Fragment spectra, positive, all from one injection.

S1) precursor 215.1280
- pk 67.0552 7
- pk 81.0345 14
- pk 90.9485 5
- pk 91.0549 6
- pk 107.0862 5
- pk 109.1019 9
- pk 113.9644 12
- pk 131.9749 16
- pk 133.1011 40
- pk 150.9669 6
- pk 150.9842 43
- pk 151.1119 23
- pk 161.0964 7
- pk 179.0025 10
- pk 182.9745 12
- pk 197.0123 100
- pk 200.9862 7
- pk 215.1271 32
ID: Composition C11H19O4+; not identified further. This ion alone may not settle the call. Much of the strong signal is not assigned to this ion. RT 178 s.

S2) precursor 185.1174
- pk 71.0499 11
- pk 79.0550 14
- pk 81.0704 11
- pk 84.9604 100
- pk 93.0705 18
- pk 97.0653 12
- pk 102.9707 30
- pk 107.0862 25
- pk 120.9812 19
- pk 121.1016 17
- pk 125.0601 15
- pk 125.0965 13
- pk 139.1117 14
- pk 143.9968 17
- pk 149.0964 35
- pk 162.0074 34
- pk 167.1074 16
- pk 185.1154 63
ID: Neutral losses: H2O to 167.1074, 2 H2O to 149.0964, CH2O2 to 139.1117, C2H4O2 to 125.0965. Small ions: 167.1074 C10H15O2+, 125.0965 C8H13O+, 125.0601 C7H9O2+, 107.0862 C8H11+, 97.0653 C6H9O+, 93.0705 C7H9+, 81.0704 C6H9+, 79.0550 C6H7+, 71.0499 C4H7O+. Formula: undetermined. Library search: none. RT 177 s.

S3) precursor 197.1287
- pk 56.0504 9 "C3H6N+"
- pk 67.0551 18 "C5H7+"
- pk 69.0708 4
- pk 91.0549 3
- pk 95.0865 5 "C7H11+"
- pk 101.0718 4
- pk 109.1017 20 "C8H13+ (loss of C2H4N2O2)"
- pk 113.0718 5 "C5H9N2O+ (loss of C5H8O)"
- pk 113.9645 6
- pk 114.9660 3
- pk 119.0866 3
- pk 131.9747 6
- pk 137.0602 7 "C8H9O2+ (loss of C2H8N2)"
- pk 137.0963 100 "C9H13O+ (loss of CH4N2O)"
- pk 154.1229 27 "C9H16NO+ (loss of HNCO)"
- pk 169.1335 10 "C9H17N2O+ (loss of CO)"
- pk 180.1028 3
- pk 197.1292 19 "precursor"
ID: C10H17N2O2+; most likely C10H16N2O2 as [M+H]+. No structure assigned. Estimated probability 0.81. RT 160 s.

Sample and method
Sample origin: Homo sapiens
Mass spectrometer: Q Exactive
Material: cerebrospinal fluid
Extract: methanol-water (4:1)
Clinical group: healthy
Method: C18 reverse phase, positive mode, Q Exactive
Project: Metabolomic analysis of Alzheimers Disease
Tags: Alzheimer's, Plasma, CSF
